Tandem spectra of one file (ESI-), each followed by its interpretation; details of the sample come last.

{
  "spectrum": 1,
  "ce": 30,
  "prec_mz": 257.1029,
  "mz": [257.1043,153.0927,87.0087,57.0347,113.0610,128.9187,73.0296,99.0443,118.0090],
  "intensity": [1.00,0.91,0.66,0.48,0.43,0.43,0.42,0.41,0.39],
  "label": ["C12H17O6- (precursor)","C9H13O2-","C3H3O3-","C3H5O-","C6H9O2-","","C3H5O2-","C5H7O2-",""]
}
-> Best ion formula, uncertain: C12H17O6-. Estimated probability 0.81. The spectrum may be mixed. tR 17.5 min.

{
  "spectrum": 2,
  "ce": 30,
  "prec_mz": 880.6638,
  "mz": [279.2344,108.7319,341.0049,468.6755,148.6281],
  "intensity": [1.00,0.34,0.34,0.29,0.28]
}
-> Best ion formula, uncertain: C48H95ClNO10-. This ion alone may not settle the call. The spectrum may be mixed. tR 17.6 min.

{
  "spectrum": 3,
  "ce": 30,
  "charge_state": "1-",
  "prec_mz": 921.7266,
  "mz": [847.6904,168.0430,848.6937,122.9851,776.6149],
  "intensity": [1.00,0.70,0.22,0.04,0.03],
  "label": ["C47H96N2O8P- (C3H6O2 lost)","C4H11NO4P-","","C2H4O4P-",""]
}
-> A weak lead: SM 43:0;O4, C48H99N2O8P, [M+CH3COO]-. Estimated probability 0.65. tR 17.5 min.

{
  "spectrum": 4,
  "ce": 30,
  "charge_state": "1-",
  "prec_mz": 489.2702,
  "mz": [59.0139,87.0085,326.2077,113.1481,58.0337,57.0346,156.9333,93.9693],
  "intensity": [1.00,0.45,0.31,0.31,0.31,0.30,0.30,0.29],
  "label": ["C2H3O2-","C3H3O3-","","","","C3H5O-","",""]
}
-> Best ion formula, uncertain: C24H41O10-. A better scan would help confirm this. Estimated probability 0.89. The spectrum may be mixed. tR 17.5 min.

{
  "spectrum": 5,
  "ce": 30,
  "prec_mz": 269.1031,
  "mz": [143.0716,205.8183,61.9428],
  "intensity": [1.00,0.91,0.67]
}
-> Best ion formula, uncertain: C13H17O6-. A better scan would help confirm this. The spectrum may be mixed. tR 17.6 min.

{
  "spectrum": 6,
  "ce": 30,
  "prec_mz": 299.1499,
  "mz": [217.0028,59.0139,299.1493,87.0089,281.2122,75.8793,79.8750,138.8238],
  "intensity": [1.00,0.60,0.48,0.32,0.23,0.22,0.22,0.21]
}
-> Best ion formula, uncertain: C15H23O6-. This ion alone may not settle the call. The spectrum may be mixed. tR 17.5 min.

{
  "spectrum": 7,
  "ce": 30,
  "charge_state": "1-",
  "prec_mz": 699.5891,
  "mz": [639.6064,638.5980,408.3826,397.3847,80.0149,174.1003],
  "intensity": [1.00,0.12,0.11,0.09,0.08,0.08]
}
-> Reads as inorganic or metal-containing ion. Estimated probability 0.80. tR 17.6 min.

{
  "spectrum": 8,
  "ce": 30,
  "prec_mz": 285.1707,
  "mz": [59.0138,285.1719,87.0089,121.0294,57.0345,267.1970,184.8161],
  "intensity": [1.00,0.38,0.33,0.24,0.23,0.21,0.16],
  "label": ["C2H3O2-","C15H25O5- (precursor)","C3H3O3-","C7H5O2-","C3H5O-","",""]
}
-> Best ion formula, uncertain: C15H25O5-. Estimated probability 0.62. The spectrum may be mixed. tR 17.5 min.

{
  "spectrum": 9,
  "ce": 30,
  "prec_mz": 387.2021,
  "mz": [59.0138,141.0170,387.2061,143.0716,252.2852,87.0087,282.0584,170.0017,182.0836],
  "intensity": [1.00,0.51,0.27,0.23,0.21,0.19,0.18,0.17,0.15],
  "label": ["C2H3O2-","","C19H31O8- (precursor)","C7H11O3-","","C3H3O3-","","",""]
}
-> Best ion formula, uncertain: C19H31O8-. Estimated probability 0.57. The spectrum may be mixed. tR 17.5 min.

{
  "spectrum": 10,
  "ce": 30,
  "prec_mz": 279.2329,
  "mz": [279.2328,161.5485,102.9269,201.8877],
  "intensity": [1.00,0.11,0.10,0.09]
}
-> Composition C18H31O2-; not identified further. Possibly formed in the source. tR 17.5 min.

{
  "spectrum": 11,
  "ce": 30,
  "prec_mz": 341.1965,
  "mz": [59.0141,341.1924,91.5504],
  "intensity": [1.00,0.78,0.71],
  "label": ["C2H3O2-","",""]
}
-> Composition C18H29O6-; not identified further. A better scan would help confirm this. Estimated probability 0.94. The spectrum may be mixed. tR 17.5 min.

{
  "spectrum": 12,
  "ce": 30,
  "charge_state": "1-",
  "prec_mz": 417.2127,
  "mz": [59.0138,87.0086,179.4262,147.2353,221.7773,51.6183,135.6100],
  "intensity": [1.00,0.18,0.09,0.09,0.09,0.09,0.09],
  "label": ["C2H3O2-","C3H3O3-","","","","",""]
}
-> Composition C20H33O9-; not identified further. Estimated probability 0.91. The spectrum may be mixed. tR 17.5 min.

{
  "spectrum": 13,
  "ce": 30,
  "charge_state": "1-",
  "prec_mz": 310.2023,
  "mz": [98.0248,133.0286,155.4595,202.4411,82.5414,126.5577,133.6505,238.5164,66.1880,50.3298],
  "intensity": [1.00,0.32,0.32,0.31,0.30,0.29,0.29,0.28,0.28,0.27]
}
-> Best ion formula, uncertain: C17H28NO4-. A better scan would help confirm this. Much of the strong signal is not assigned to this ion. tR 17.5 min.

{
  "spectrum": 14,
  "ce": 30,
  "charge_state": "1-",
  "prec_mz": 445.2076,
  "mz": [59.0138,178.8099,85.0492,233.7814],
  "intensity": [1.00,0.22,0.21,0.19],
  "label": ["C2H3O2-","","",""]
}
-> Best ion formula, uncertain: C21H33O10-. A better scan would help confirm this. Estimated probability 0.74. The spectrum may be mixed. tR 17.5 min.

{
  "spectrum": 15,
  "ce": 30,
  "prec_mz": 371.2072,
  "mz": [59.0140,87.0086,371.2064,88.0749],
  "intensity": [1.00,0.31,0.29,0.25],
  "label": ["C2H3O2-","C3H3O3-","C19H31O7- (precursor)",""]
}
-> Best ion formula, uncertain: C19H31O7-. Estimated probability 0.88. The spectrum may be mixed. tR 17.5 min.

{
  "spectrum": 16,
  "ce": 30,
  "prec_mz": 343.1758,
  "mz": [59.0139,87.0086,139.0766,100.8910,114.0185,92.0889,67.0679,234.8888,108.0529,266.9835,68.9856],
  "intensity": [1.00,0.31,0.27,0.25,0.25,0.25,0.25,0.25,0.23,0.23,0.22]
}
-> Composition C17H27O7-; not identified further. The spectrum may be mixed. tR 17.5 min.

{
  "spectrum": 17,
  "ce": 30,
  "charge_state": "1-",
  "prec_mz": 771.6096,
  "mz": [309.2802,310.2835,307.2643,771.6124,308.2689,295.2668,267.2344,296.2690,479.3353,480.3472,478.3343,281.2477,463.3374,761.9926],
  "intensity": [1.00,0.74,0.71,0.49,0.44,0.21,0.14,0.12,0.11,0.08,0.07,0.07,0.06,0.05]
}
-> Composition C44H85NO7P-; not identified further. What was isolated is the M+1 isotope of that ion. tR 17.5 min.

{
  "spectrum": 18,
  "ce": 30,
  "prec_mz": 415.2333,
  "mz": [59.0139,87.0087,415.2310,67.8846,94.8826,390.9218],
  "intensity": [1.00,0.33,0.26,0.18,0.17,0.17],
  "label": ["C2H3O2-","C3H3O3-","C21H35O8- (precursor)","","",""]
}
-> Best ion formula, uncertain: C21H35O8-. Estimated probability 0.87. The spectrum may be mixed. tR 17.5 min.

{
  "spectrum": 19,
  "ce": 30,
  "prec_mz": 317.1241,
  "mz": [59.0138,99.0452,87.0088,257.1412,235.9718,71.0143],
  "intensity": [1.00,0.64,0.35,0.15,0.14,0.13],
  "label": ["C2H3O2-","C5H7O2-","C3H3O3-","","","C3H3O2-"]
}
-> Composition C14H21O8-; not identified further. A better scan would help confirm this. Estimated probability 0.97. The spectrum may be mixed. tR 17.5 min.

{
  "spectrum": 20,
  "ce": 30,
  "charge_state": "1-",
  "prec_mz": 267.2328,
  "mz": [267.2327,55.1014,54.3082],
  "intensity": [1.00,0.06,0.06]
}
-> Best ion formula, uncertain: C17H31O2-. A better scan would help confirm this. tR 17.5 min.

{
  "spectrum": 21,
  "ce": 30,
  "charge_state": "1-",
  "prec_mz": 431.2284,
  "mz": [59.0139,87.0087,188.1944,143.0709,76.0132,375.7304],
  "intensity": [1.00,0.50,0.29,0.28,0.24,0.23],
  "label": ["C2H3O2-","C3H3O3-","","C7H11O3-","",""]
}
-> Best ion formula, uncertain: C21H35O9-. Estimated probability 0.68. tR 17.6 min.

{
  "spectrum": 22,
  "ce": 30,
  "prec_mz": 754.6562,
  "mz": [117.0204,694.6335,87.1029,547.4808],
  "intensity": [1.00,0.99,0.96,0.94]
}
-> Best ion formula, uncertain: C45H88NO7-. tR 17.5 min.

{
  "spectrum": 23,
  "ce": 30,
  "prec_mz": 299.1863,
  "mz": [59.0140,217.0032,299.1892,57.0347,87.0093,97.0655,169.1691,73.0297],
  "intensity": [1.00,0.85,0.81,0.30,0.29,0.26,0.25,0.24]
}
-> Unknown. The spectrum may be mixed. tR 17.6 min.

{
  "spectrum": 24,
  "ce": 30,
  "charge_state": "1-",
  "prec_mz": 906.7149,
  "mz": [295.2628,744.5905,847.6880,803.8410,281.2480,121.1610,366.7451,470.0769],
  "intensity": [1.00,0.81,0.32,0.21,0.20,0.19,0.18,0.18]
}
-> Best ion formula, uncertain: C50H98NO12-. What was isolated is the M+2 isotope of that ion. tR 17.6 min.

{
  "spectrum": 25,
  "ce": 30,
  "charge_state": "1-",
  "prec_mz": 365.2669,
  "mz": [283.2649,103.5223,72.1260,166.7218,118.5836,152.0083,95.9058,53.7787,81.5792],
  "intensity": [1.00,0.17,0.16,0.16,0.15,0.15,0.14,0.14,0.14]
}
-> Best ion formula, uncertain: C20H38NaO4-. This ion alone may not settle the call. tR 17.5 min.

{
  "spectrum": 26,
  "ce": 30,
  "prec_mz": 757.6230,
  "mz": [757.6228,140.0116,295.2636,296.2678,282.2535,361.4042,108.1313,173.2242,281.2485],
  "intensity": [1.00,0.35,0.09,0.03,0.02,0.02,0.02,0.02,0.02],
  "label": ["C43H86N2O6P- (precursor)","C2H7NO4P-","C19H35O2-","","","","","","C18H33O2-"]
}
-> A weak lead: PE-Cer 41:1;O2, C43H87N2O6P, [M-H]-. Estimated probability 0.69. The spectrum may be mixed. tR 17.5 min.

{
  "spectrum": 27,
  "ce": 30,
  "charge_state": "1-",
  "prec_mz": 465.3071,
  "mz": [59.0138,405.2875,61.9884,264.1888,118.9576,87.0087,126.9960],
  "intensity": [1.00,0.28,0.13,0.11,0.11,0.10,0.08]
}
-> Mass differences fit C2H4O2 to 405.2875. tR 17.5 min.

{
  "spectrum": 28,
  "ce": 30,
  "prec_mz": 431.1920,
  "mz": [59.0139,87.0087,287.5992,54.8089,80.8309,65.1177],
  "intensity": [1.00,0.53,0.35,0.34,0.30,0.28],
  "label": ["C2H3O2-","C3H3O3-","","","",""]
}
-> Best ion formula, uncertain: C20H31O10-. A better scan would help confirm this. Estimated probability 0.83. The spectrum may be mixed. tR 17.5 min.

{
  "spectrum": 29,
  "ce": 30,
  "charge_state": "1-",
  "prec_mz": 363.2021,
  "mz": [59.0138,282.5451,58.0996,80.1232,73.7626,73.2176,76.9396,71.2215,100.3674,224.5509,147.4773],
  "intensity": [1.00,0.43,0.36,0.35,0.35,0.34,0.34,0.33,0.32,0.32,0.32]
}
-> Composition C17H31O8-; not identified further. A better scan would help confirm this. Much of the strong signal is not assigned to this ion. The spectrum may be mixed. tR 17.5 min.

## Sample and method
Organism or sample type: Caenorhabditis elegans
Acquired on: Thermo Orbitrap ID-X Tribrid
Preparation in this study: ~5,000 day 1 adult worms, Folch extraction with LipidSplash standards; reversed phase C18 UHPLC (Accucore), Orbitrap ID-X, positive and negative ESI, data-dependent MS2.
Run details: material: whole worms (day 1 adults); method: negative mode lipidomics, C18; genotype: wild type; medium: NGM plates with OP50, 51 mM NaCl; time: day 1 adult
Data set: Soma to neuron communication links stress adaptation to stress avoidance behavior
